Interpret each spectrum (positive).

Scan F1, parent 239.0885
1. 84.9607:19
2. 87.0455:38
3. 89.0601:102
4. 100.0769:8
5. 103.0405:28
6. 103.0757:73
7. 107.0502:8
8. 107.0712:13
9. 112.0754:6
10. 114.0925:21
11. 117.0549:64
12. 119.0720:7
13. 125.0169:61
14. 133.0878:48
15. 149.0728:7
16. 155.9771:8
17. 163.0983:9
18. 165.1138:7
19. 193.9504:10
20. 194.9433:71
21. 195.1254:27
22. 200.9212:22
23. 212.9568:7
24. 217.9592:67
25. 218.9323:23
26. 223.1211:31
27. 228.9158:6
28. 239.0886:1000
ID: [M+Na]+ of C10H16O5; best candidate, uncertain: Lactone G (AA-DEG), O=C1CCCCC(=O)OCCOCCO1. Another ion of the same compound would help confirm this. Retention time: 1.3 min.
Peaks:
- 239.0886: precursor
- 163.0983: C7H15O4+ loss of C3HNaO
- 119.0720: C5H11O3+ loss of C5H5NaO2
- 117.0549: C5H9O3+ loss of C5H7NaO2
- 107.0712: C4H11O3+ loss of C6H5NaO2
- 107.0502: C7H7O+ loss of C3H9NaO4
- 103.0757: C5H11O2+ loss of C5H5NaO3
- 103.0405: C4H7O3+ loss of C6H9NaO2
- 89.0601: C4H9O2+ loss of C6H7NaO3
- 87.0455: C4H7O2+ loss of C6H9NaO3

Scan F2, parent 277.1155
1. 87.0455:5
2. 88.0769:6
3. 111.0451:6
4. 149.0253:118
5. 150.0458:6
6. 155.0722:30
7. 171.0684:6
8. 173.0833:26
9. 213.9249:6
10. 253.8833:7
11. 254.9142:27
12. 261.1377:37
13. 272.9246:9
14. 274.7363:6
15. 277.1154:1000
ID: Tentatively Cc1ccc(NC(=O)OCCOCCO)cc1N or a related isomer (C12H18N2O4, [M+Na]+). Class: Benzene and substituted derivatives. Another ion of the same compound would help confirm this. Retention time: 1.3 min.
Peaks:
- 277.1154: precursor
- 149.0253: C8H5O3+ loss of C4H13N2NaO
- 111.0451: C6H7O2+ loss of C6H11N2NaO2
- 88.0769: C4H10NO+ loss of C8H8NNaO3
- 87.0455: C4H7O2+ loss of C8H11N2NaO2

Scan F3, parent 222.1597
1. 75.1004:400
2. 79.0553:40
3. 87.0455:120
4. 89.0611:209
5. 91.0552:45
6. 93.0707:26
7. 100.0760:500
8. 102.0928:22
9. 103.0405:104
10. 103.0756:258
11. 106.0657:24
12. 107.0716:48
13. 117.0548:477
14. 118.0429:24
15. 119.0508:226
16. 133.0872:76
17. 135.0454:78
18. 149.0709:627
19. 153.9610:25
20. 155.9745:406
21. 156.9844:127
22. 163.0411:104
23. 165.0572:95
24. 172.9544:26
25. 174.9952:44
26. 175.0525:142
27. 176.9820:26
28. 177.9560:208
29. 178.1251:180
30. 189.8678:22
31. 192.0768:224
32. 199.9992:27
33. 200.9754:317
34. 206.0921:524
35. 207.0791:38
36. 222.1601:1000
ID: C12H20N3O+; most likely C12H19N3O as [M+H]+. No structure assigned. Much of the strong signal is not assigned to this ion. Retention time: 1.3 min.

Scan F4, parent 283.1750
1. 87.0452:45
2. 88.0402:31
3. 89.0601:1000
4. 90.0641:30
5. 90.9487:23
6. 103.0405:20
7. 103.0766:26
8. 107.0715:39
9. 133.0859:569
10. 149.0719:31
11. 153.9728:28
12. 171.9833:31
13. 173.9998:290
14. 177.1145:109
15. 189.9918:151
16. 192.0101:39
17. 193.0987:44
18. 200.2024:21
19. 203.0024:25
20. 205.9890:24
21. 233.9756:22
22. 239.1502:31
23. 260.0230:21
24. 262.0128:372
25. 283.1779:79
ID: [M+H]+ of C12H26O7; best candidate, uncertain: Hexaethylene glycol, OCCOCCOCCOCCOCCOCCO. Class: Organooxygen compounds. Retention time: 1.3 min.
Candidates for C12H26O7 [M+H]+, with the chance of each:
- Hexaethylene glycol, OCCOCCOCCOCCOCCOCCO, p=0.69
- something else, p=0.31
Peaks:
- 283.1779: precursor
- 177.1145: C8H17O4+ loss of C4H10O3
- 89.0601: C4H9O2+ loss of C8H18O5
- 87.0452: C4H7O2+ loss of C8H20O5

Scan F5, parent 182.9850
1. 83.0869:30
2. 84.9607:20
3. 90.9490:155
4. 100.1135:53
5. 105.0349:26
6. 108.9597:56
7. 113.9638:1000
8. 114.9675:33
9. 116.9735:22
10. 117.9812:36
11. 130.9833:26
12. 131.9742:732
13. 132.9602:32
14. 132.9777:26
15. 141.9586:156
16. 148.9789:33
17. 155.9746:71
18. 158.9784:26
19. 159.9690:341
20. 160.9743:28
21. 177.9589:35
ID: Reads as inorganic or metal-containing ion. Retention time: 1.4 min.

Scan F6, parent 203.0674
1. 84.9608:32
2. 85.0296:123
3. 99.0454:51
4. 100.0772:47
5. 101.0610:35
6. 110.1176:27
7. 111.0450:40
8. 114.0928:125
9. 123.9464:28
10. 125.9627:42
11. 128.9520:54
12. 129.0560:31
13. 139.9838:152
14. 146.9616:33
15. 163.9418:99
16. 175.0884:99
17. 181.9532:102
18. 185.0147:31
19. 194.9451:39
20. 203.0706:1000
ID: Ion formula probably C12H11O3+. This scan alone may not settle the call. Retention time: 1.4 min.

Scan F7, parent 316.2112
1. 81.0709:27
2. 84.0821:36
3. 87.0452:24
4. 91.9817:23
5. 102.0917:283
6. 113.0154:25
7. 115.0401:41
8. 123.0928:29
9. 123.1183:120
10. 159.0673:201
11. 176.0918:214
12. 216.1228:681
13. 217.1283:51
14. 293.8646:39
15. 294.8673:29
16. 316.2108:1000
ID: [M+H]+ of C16H29NO5; best candidate, uncertain: COC(=O)CCC(=O)OCCN1C(C)(C)CC(O)CC1(C)C. Retention time: 1.4 min.
Candidates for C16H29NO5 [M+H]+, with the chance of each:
- COC(=O)CCC(=O)OCCN1C(C)(C)CC(O)CC1(C)C, p=0.63
- C=C(CC(=O)OC)OOCCN1C(C)(C)CC(O)CC1(C)C, p=0.06
- COC(=O)CCC(=O)OCCN1C(C)(C)CCC(O)C1(C)C, p=0.03
- something else, p=0.28
Peaks:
- 316.2108: precursor
- 216.1228: C10H18NO4+ loss of C6H12O
- 176.0918: C7H14NO4+ loss of C9H16O
- 123.1183: C9H15+ loss of C7H15NO5
- 115.0401: C5H7O3+
- 102.0917: C5H12NO+
- 84.0821: C5H10N+

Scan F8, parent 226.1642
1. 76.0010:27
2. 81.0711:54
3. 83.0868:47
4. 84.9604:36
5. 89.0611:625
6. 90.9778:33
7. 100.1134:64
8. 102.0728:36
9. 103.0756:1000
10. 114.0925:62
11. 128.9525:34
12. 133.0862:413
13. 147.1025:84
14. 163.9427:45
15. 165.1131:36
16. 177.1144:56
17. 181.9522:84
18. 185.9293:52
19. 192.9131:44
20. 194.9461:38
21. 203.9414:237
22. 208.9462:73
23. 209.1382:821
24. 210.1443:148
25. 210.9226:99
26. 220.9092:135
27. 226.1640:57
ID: [M+NH4]+ of C9H20O5, probably COCCOCCOCCOCCO. Class: Organooxygen compounds. Retention time: 1.4 min.
Candidates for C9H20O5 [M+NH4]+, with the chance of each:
- COCCOCCOCCOCCO, p=0.80
- something else, p=0.20
Peaks:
- 226.1640: precursor
- 209.1382: C9H21O5+ loss of NH3
- 177.1144: C8H17O4+ loss of CH7NO
- 147.1025: C7H15O3+ (piece *CCOCCOCCOC)
- 103.0756: C5H11O2+ (piece *CCOCCOC)
- 89.0611: C4H9O2+ loss of C5H15NO3
- 83.0868: C6H11+ loss of C3H13NO5
- 81.0711: C6H9+ loss of C3H15NO5

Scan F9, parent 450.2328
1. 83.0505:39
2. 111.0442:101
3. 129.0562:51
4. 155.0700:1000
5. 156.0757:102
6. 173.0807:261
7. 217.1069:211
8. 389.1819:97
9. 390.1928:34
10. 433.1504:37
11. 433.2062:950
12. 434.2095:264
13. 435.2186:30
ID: [M+NH4]+ of C20H32O10, probably 1,4,7,14,17,20-hexaoxacyclohexacosane-8,13,21,26-tetrone, O=C1CCCCC(=O)OCCOCCOC(=O)CCCCC(=O)OCCOCCO1. Class: Carboxylic acids and derivatives. Retention time: 1.4 min.
Candidates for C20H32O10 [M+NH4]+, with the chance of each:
- 1,4,7,14,17,20-hexaoxacyclohexacosane-8,13,21,26-tetrone, O=C1CCCCC(=O)OCCOCCOC(=O)CCCCC(=O)OCCOCCO1, p=0.74
- something else, p=0.26
Peaks:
- 433.2062: C20H33O10+ loss of NH3
- 389.1819: C18H29O9+ loss of C2H7NO
- 217.1069: C10H17O5+
- 173.0807: C8H13O4+
- 129.0562: C6H9O3+
- 111.0442: C6H7O2+

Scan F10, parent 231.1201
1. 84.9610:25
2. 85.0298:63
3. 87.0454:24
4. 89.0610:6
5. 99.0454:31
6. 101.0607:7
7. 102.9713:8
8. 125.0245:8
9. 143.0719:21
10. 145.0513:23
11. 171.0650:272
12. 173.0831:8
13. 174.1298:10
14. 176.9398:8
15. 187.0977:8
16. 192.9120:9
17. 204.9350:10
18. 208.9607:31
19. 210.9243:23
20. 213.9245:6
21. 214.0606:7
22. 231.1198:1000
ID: C9H20NaO5+; most likely C9H20O5 as [M+Na]+. No structure assigned. Retention time: 1.4 min.
Candidates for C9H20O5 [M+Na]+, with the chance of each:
- COCCOCCOCCOCCO, p=0.32
- something else, p=0.68
Peaks:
- 231.1198: precursor
- 171.0650: C6H12NaO4+ loss of C3H8O
- 143.0719: C7H11O3+ loss of C2H9NaO2
- 99.0454: C5H7O2+ loss of C4H13NaO3
- 87.0454: C4H7O2+ loss of C5H13NaO3
- 85.0298: C4H5O2+ loss of C5H15NaO3

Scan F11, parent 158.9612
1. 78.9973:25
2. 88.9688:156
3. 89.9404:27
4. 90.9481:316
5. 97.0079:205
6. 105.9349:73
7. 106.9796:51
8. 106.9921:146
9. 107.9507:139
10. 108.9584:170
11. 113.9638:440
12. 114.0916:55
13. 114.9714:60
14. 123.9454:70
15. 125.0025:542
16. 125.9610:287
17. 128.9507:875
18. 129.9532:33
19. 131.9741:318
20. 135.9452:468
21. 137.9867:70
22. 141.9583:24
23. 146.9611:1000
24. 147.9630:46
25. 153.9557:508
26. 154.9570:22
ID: Reads as inorganic or metal-containing ion. Retention time: 1.4 min.

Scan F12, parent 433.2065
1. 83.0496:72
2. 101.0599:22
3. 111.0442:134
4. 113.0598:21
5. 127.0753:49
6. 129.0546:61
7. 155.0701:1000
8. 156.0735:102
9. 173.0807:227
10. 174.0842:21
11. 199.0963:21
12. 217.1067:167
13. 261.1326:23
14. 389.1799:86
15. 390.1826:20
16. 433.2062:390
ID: [M+H]+ of C20H32O10; best candidate, uncertain: 1,4,7,14,17,20-hexaoxacyclohexacosane-8,13,21,26-tetrone, O=C1CCCCC(=O)OCCOCCOC(=O)CCCCC(=O)OCCOCCO1. Class: Carboxylic acids and derivatives. Retention time: 1.4 min.
Candidates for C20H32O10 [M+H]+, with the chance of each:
- 1,4,7,14,17,20-hexaoxacyclohexacosane-8,13,21,26-tetrone, O=C1CCCCC(=O)OCCOCCOC(=O)CCCCC(=O)OCCOCCO1, p=0.67
- something else, p=0.33
Peaks:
- 433.2062: precursor
- 389.1799: C18H29O9+ loss of C2H4O
- 217.1067: C10H17O5+
- 173.0807: C8H13O4+
- 129.0546: C6H9O3+
- 127.0753: C7H11O2+
- 111.0442: C6H7O2+
- 83.0496: C5H7O+

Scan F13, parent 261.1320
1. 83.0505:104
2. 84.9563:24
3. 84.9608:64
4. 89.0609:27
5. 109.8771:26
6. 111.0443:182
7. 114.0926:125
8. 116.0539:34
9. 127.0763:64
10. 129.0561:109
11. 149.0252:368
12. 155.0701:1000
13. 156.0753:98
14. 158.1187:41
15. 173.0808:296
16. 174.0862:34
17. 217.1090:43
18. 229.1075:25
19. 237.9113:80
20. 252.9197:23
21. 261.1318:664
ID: Likely magnesium adduct ion: MgC12H19N3O2+. Retention time: 1.4 min.

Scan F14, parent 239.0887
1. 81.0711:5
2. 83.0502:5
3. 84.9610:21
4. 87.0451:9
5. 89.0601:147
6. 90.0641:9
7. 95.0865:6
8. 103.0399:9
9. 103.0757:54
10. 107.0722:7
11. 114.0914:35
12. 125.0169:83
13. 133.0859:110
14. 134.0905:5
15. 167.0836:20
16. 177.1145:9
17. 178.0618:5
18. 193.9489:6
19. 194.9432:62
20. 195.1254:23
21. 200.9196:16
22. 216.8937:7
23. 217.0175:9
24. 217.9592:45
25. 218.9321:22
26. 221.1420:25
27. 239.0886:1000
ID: The ion is C10H16NaO5+. Another ion of the same compound would help confirm this. Retention time: 1.4 min.

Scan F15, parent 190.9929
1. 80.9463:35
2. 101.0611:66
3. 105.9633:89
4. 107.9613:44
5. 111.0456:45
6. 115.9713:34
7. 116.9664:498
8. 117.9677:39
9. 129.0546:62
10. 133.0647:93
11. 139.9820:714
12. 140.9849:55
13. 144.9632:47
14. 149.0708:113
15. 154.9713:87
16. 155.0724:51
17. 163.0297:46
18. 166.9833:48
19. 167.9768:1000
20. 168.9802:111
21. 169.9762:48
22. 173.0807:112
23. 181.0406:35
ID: Reads as inorganic or metal-containing ion. Retention time: 1.4 min.

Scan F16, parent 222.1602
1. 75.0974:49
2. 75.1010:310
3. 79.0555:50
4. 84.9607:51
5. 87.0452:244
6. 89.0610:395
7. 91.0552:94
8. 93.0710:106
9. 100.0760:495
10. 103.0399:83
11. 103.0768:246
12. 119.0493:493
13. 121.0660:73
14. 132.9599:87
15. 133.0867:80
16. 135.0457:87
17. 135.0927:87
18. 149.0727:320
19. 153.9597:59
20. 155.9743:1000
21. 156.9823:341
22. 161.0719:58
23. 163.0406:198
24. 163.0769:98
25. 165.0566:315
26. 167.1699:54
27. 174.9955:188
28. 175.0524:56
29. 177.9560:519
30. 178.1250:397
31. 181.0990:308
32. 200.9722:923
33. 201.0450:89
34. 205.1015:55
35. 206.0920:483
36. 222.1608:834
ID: C12H20N3O+; most likely C12H19N3O as [M+H]+. No structure assigned. Much of the strong signal is not assigned to this ion. Retention time: 1.4 min.

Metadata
Organism or sample type: Homo sapiens
Acquired on: Q Exactive
Preparation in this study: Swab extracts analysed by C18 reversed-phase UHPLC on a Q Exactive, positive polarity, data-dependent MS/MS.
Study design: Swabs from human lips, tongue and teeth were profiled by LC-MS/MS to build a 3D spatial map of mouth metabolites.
Method: C18 RP-UHPLC, Q Exactive, positive mode
Material: mouth swab
Dataset: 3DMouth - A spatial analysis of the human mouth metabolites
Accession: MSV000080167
